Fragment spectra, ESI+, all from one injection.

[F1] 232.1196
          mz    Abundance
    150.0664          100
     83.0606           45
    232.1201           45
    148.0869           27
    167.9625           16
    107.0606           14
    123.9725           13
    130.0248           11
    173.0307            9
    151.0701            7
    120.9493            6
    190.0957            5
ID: C11H14N5O+; most likely C11H13N5O as [M+H]+. No structure assigned. Observed at 356 s.
Annotated peaks: m/z 83.0606 C4H7N2+; m/z 107.0606 C6H7N2+; m/z 148.0869 C8H10N3+; m/z 150.0664 C7H8N3O+; m/z 232.1201 C11H14N5O+ (precursor)

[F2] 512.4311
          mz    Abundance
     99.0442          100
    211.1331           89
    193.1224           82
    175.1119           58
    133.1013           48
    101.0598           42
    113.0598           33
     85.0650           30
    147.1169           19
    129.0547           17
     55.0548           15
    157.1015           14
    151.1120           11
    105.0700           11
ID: C30H58NO5+; most likely C30H54O5 as [M+NH4]+. No structure assigned. Observed at 355 s.
Annotated peaks: m/z 55.0548 C4H7+; m/z 85.0650 C5H9O+; m/z 99.0442 C5H7O2+; m/z 101.0598 C5H9O2+; m/z 105.0700 C8H9+; m/z 113.0598 C6H9O2+; m/z 129.0547 C6H9O3+; m/z 133.1013 C10H13+; m/z 147.1169 C11H15+; m/z 151.1120 C10H15O+; m/z 157.1015 C12H13+; m/z 175.1119 C12H15O+; m/z 193.1224 C12H17O2+; m/z 211.1331 C12H19O3+

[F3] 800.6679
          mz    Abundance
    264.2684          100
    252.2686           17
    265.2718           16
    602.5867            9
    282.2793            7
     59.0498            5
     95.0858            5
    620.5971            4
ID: Tentative composition C46H90NO9+. Observed at 354 s.
Annotated peaks: m/z 59.0498 C3H7O+; m/z 95.0858 C7H11+; m/z 252.2686 C17H34N+; m/z 264.2684 C18H34N+; m/z 282.2793 C18H36NO+; m/z 602.5867 C40H76NO2+; m/z 620.5971 C40H78NO3+

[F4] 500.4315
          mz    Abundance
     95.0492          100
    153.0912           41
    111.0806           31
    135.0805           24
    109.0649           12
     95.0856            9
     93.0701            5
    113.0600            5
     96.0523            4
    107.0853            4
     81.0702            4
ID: Formula candidates: C29H58NO5+, score 0.80. Assuming C29H58NO5+: fragments: 153.0912 C9H13O2+, 135.0805 C9H11O+, 113.0600 C6H9O2+, 111.0806 C7H11O+, 109.0649 C7H9O+, 107.0853 C8H11+, 95.0856 C7H11+, 95.0492 C6H7O+, 93.0701 C7H9+, 81.0702 C6H9+. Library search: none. Observed at 354 s.

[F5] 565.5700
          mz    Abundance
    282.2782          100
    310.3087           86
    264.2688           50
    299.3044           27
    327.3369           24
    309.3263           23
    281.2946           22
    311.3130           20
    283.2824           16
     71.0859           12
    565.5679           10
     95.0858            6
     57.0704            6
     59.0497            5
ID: Likely N-[2-(hexadecanoylamino)ethyl]octadecanamide, CCCCCCCCCCCCCCCCCC(=O)NCCNC(=O)CCCCCCCCCCCCCCC or a close isomer (C36H72N2O2, [M+H]+). Observed at 351 s.
Chance of each structure for C36H72N2O2 [M+H]+: N-[2-(hexadecanoylamino)ethyl]octadecanamide, CCCCCCCCCCCCCCCCCC(=O)NCCNC(=O)CCCCCCCCCCCCCCC: 0.71; other: 0.29
Annotated peaks: m/z 57.0704 C4H9+; m/z 59.0497 C3H7O+; m/z 71.0859 C5H11+; m/z 95.0858 C7H11+; m/z 264.2688 C18H34N+; m/z 281.2946 C18H37N2+; m/z 282.2782 C18H36NO+; m/z 299.3044 C18H39N2O+; m/z 309.3263 C20H41N2+; m/z 310.3087 C20H40NO+; m/z 327.3369 C20H43N2O+; m/z 565.5679 C36H73N2O2+ (precursor)

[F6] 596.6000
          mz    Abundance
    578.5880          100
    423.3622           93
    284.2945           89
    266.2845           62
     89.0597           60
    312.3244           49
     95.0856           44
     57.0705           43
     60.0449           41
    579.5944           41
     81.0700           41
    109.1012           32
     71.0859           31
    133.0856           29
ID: C38H78NO3+; most likely C38H77NO3 as [M+H]+. No structure assigned. Observed at 348 s.
Annotated peaks: m/z 57.0705 C4H9+; m/z 60.0449 C2H6NO+; m/z 71.0859 C5H11+; m/z 81.0700 C6H9+; m/z 95.0856 C7H11+; m/z 109.1012 C8H13+; m/z 266.2845 C18H36N+; m/z 284.2945 C18H38NO+; m/z 312.3244 C20H42NO+; m/z 578.5880 C38H76NO2+

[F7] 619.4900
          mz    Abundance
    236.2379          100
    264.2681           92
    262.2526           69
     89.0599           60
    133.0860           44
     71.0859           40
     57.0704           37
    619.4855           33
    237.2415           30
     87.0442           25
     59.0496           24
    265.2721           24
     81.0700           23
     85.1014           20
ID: C36H68NaO6+; most likely C36H68O6 as [M+Na]+. No structure assigned. A better scan would help confirm this. Observed at 342 s.
Annotated peaks: m/z 57.0704 C4H9+; m/z 59.0496 C3H7O+; m/z 71.0859 C5H11+; m/z 81.0700 C6H9+; m/z 85.1014 C6H13+; m/z 87.0442 C4H7O2+; m/z 619.4855 C36H68NaO6+ (precursor)

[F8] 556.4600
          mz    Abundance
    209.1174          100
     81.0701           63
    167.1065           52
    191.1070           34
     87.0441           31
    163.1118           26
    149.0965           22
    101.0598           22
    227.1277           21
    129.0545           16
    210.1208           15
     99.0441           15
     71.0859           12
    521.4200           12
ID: C32H62NO6+; most likely C32H58O6 as [M+NH4]+. No structure assigned. Observed at 358 s.
Annotated peaks: m/z 71.0859 C5H11+; m/z 81.0701 C6H9+; m/z 87.0441 C4H7O2+; m/z 99.0441 C5H7O2+; m/z 101.0598 C5H9O2+; m/z 129.0545 C6H9O3+; m/z 149.0965 C10H13O+; m/z 163.1118 C11H15O+; m/z 167.1065 C10H15O2+; m/z 191.1070 C12H15O2+; m/z 209.1174 C12H17O3+; m/z 227.1277 C12H19O4+; m/z 521.4200 C32H57O5+

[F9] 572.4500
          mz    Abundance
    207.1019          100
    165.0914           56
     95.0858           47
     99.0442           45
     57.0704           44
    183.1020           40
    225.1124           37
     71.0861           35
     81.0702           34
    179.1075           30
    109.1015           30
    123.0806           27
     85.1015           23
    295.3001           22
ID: Tentative composition C32H62NO7+. Observed at 355 s.
Annotated peaks: m/z 57.0704 C4H9+; m/z 71.0861 C5H11+; m/z 81.0702 C6H9+; m/z 85.1015 C6H13+; m/z 95.0858 C7H11+; m/z 99.0442 C5H7O2+; m/z 109.1015 C8H13+; m/z 123.0806 C8H11O+; m/z 165.0914 C10H13O2+; m/z 179.1075 C11H15O2+; m/z 183.1020 C10H15O3+; m/z 207.1019 C12H15O3+; m/z 225.1124 C12H17O4+; m/z 295.3001 C20H39O+

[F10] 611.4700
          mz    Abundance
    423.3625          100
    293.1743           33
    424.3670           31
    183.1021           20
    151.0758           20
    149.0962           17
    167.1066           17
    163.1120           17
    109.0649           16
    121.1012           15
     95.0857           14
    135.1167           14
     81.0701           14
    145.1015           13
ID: Low-mass fragments fit 145.1015 C11H13+, 135.1167 C10H15+, 121.1012 C9H13+, 95.0857 C7H11+, 81.0701 C6H9+. No confident formula. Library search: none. Observed at 356 s.

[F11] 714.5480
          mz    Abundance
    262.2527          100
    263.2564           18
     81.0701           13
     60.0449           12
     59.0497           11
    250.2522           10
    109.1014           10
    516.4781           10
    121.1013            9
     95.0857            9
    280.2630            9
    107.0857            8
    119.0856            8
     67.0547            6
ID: Tentatively the lipid HexCer 34:2;O3 (C40H75NO9, [M+H]+). Observed at 352 s.
Annotated peaks: m/z 59.0497 C3H7O+; m/z 60.0449 C2H6NO+; m/z 67.0547 C5H7+; m/z 81.0701 C6H9+; m/z 95.0857 C7H11+; m/z 107.0857 C8H11+; m/z 109.1014 C8H13+; m/z 119.0856 C9H11+; m/z 121.1013 C9H13+; m/z 250.2522 C17H32N+; m/z 262.2527 C18H32N+; m/z 280.2630 C18H34NO+; m/z 516.4781 C34H62NO2+

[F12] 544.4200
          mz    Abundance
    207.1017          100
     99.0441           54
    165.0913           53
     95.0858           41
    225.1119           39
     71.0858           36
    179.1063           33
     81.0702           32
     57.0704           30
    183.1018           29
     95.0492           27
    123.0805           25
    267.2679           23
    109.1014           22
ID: C30H58NO7+; most likely C30H54O7 as [M+NH4]+. No structure assigned. Observed at 339 s.
Annotated peaks: m/z 57.0704 C4H9+; m/z 71.0858 C5H11+; m/z 81.0702 C6H9+; m/z 95.0492 C6H7O+; m/z 95.0858 C7H11+; m/z 99.0441 C5H7O2+; m/z 109.1014 C8H13+; m/z 123.0805 C8H11O+; m/z 165.0913 C10H13O2+; m/z 179.1063 C11H15O2+; m/z 183.1018 C10H15O3+; m/z 207.1017 C12H15O3+; m/z 225.1119 C12H17O4+; m/z 267.2679 C18H35O+

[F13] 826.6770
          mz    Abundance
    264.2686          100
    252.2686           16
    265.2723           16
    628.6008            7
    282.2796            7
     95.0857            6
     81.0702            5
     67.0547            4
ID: Probably HexCer 42:2;O3, C48H91NO9, as [M+H]+. Observed at 351 s.
Annotated peaks: m/z 67.0547 C5H7+; m/z 81.0702 C6H9+; m/z 95.0857 C7H11+; m/z 252.2686 C17H34N+; m/z 264.2686 C18H34N+; m/z 282.2796 C18H36NO+

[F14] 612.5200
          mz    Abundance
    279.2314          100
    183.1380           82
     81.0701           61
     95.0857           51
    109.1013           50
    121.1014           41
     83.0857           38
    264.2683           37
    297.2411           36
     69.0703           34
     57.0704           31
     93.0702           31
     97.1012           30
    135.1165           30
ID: Tentative composition C36H70NO6+. Observed at 342 s.
Annotated peaks: m/z 57.0704 C4H9+; m/z 69.0703 C5H9+; m/z 81.0701 C6H9+; m/z 83.0857 C6H11+; m/z 93.0702 C7H9+; m/z 95.0857 C7H11+; m/z 97.1012 C7H13+; m/z 109.1013 C8H13+; m/z 121.1014 C9H13+; m/z 135.1165 C10H15+; m/z 183.1380 C11H19O2+; m/z 264.2683 C18H34N+; m/z 279.2314 C18H31O2+; m/z 297.2411 C18H33O3+

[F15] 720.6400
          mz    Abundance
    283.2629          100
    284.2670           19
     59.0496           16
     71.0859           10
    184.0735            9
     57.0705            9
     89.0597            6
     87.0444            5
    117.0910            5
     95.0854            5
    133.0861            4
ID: [M+NH4]+ of C41H82O8; a weak lead is CCCCCCCCCCCCCCCC(=O)OCCOCCOCCOCCOCCOCCOCCCCCCCCCCCCC or something close to it. Observed at 348 s.
Chance of each structure for C41H82O8 [M+NH4]+: CCCCCCCCCCCCCCCC(=O)OCCOCCOCCOCCOCCOCCOCCCCCCCCCCCCC: 0.52; other: 0.48
Annotated peaks: m/z 57.0705 C4H9+; m/z 59.0496 C3H7O+; m/z 71.0859 C5H11+; m/z 87.0444 C4H7O2+; m/z 95.0854 C7H11+; m/z 117.0910 C6H13O2+; m/z 283.2629 C18H35O2+

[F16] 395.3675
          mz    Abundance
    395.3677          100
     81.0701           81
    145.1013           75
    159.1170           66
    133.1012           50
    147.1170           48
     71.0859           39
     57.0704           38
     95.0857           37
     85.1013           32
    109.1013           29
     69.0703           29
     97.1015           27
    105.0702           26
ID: C29H47+; most likely C29H50O2 as [M+H-2H2O]+. No structure assigned. Likely class: Steroids and steroid derivatives. Observed at 347 s.
Annotated peaks: m/z 57.0704 C4H9+; m/z 69.0703 C5H9+; m/z 71.0859 C5H11+; m/z 81.0701 C6H9+; m/z 85.1013 C6H13+; m/z 95.0857 C7H11+; m/z 97.1015 C7H13+; m/z 105.0702 C8H9+; m/z 109.1013 C8H13+; m/z 133.1012 C10H13+; m/z 145.1013 C11H13+; m/z 147.1170 C11H15+; m/z 159.1170 C12H15+; m/z 395.3677 C29H47+ (precursor)

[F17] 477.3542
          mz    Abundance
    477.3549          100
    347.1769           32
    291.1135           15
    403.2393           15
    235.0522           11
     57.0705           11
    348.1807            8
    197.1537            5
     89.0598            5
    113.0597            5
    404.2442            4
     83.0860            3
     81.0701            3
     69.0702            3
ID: Tentative composition C27H50NaO5+. A better scan would help confirm this. Observed at 342 s.

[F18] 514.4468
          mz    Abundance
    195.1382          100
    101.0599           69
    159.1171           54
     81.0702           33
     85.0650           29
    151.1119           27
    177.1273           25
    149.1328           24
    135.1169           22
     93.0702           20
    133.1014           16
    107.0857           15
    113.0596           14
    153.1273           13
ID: Formula candidates: C30H60NO5+, score 0.79. Assuming C30H60NO5+: assigned ions: 195.1382 C12H19O2+, 177.1273 C12H17O+, 159.1171 C12H15+, 153.1273 C10H17O+, 151.1119 C10H15O+, 149.1328 C11H17+, 135.1169 C10H15+, 133.1014 C10H13+, 113.0596 C6H9O2+, 107.0857 C8H11+, 101.0599 C5H9O2+, 93.0702 C7H9+, 85.0650 C5H9O+, 81.0702 C6H9+. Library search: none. Observed at 357 s.

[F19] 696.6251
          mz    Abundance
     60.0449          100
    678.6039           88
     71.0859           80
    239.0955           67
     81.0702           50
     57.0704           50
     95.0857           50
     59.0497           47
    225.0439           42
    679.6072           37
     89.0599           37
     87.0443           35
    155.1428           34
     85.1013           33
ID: Low-mass fragments fit 95.0857 C7H11+, 89.0599 C4H9O2+, 87.0443 C4H7O2+, 85.1013 C6H13+, 81.0702 C6H9+, 71.0859 C5H11+, 60.0449 C2H6NO+, 59.0497 C3H7O+, 57.0704 C4H9+. Possible markers: 89.0599 (polyethylene glycol unit). No confident formula. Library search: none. Observed at 345 s.

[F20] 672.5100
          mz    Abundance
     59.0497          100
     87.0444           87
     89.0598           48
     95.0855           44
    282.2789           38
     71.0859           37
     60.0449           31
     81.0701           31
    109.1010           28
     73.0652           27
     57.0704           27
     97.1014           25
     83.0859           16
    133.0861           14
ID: Tentative composition C37H70NO9+. A better scan would help confirm this. Observed at 346 s.
Annotated peaks: m/z 57.0704 C4H9+; m/z 59.0497 C3H7O+; m/z 71.0859 C5H11+; m/z 73.0652 C4H9O+; m/z 81.0701 C6H9+; m/z 83.0859 C6H11+; m/z 87.0444 C4H7O2+; m/z 95.0855 C7H11+; m/z 97.1014 C7H13+; m/z 109.1010 C8H13+; m/z 282.2789 C18H36NO+

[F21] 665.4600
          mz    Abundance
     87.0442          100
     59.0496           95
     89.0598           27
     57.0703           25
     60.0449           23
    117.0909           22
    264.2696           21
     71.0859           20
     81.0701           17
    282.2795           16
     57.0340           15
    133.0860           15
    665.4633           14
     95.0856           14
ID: Tentative composition C36H66NaO9+. Observed at 338 s.
Annotated peaks: m/z 57.0340 C3H5O+; m/z 57.0703 C4H9+; m/z 59.0496 C3H7O+; m/z 71.0859 C5H11+; m/z 81.0701 C6H9+; m/z 87.0442 C4H7O2+; m/z 95.0856 C7H11+; m/z 117.0909 C6H13O2+; m/z 665.4633 C36H66NaO9+ (precursor)

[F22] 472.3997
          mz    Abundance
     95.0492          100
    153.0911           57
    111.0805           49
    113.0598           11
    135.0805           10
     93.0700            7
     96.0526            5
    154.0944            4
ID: C27H54NO5+; most likely C27H50O5 as [M+NH4]+. No structure assigned. A better scan would help confirm this. Observed at 342 s.
Annotated peaks: m/z 93.0700 C7H9+; m/z 95.0492 C6H7O+; m/z 111.0805 C7H11O+; m/z 113.0598 C6H9O2+; m/z 135.0805 C9H11O+; m/z 153.0911 C9H13O2+

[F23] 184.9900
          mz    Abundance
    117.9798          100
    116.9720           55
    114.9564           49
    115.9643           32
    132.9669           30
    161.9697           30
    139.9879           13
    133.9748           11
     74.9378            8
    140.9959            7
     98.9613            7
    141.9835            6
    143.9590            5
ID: Likely inorganic or metal-containing ion. Observed at 350 s.

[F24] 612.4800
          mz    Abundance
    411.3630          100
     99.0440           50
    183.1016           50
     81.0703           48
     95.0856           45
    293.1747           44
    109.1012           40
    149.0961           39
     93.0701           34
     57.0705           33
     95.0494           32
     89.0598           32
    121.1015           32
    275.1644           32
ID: C35H66NO7+; most likely C35H62O7 as [M+NH4]+. No structure assigned. Likely class: Fatty Acyls. Observed at 351 s.
Annotated peaks: m/z 57.0705 C4H9+; m/z 81.0703 C6H9+; m/z 93.0701 C7H9+; m/z 95.0494 C6H7O+; m/z 95.0856 C7H11+; m/z 99.0440 C5H7O2+; m/z 109.1012 C8H13+; m/z 121.1015 C9H13+; m/z 149.0961 C10H13O+; m/z 183.1016 C10H15O3+; m/z 275.1644 C17H23O3+; m/z 293.1747 C17H25O4+

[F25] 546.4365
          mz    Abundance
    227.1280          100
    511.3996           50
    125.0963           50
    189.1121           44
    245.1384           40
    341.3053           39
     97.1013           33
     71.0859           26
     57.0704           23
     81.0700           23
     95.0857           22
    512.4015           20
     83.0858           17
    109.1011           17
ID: C30H60NO7+; most likely C30H56O7 as [M+NH4]+. No structure assigned. Likely class: Glycerolipids. Observed at 337 s.
Annotated peaks: m/z 57.0704 C4H9+; m/z 71.0859 C5H11+; m/z 81.0700 C6H9+; m/z 83.0858 C6H11+; m/z 95.0857 C7H11+; m/z 97.1013 C7H13+; m/z 109.1011 C8H13+; m/z 125.0963 C8H13O+; m/z 189.1121 C9H17O4+; m/z 227.1280 C12H19O4+; m/z 245.1384 C12H21O5+; m/z 341.3053 C21H41O3+; m/z 511.3996 C30H55O6+

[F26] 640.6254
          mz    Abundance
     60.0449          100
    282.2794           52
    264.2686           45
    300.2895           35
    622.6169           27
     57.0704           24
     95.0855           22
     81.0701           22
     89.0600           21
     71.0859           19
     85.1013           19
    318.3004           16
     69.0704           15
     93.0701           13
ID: Tentatively the lipid Cer 40:0;O3 (C40H81NO4, [M+H]+). Observed at 349 s.
Annotated peaks: m/z 57.0704 C4H9+; m/z 60.0449 C2H6NO+; m/z 69.0704 C5H9+; m/z 71.0859 C5H11+; m/z 81.0701 C6H9+; m/z 85.1013 C6H13+; m/z 93.0701 C7H9+; m/z 95.0855 C7H11+; m/z 264.2686 C18H34N+; m/z 282.2794 C18H36NO+; m/z 300.2895 C18H38NO2+; m/z 318.3004 C18H40NO3+; m/z 622.6169 C40H80NO3+

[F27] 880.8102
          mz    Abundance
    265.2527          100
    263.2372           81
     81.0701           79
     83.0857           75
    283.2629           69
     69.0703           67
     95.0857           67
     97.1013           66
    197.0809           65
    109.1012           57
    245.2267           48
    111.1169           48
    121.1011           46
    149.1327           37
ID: Low-mass fragments fit 149.1327 C11H17+, 121.1011 C9H13+, 111.1169 C8H15+, 109.1012 C8H13+, 97.1013 C7H13+, 95.0857 C7H11+, 83.0857 C6H11+, 81.0701 C6H9+, 69.0703 C5H9+. No confident formula. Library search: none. Observed at 359 s.

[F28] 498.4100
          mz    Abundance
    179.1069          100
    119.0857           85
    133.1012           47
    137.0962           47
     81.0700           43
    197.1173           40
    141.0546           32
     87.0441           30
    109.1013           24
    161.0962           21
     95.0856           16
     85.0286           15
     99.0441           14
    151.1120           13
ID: Low-mass fragments fit 133.1012 C10H13+, 119.0857 C9H11+, 109.1013 C8H13+, 95.0856 C7H11+, 87.0441 C4H7O2+, 85.0286 C4H5O2+, 81.0700 C6H9+. No confident formula. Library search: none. Observed at 349 s.

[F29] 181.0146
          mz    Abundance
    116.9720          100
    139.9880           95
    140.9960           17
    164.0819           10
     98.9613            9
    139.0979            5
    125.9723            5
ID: Probably not a sample metabolite as such: nickel adduct ion, NiC6H9N3+. Observed at 344 s.

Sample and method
Species: Homo sapiens
Instrument: Q Exactive
This injection: time: day 2; material: feces; extract: ethanol-water (9:1); method: C18 reverse phase, positive ESI, Q Exactive
Tags: SEED, untargeted metabolomics, fecal
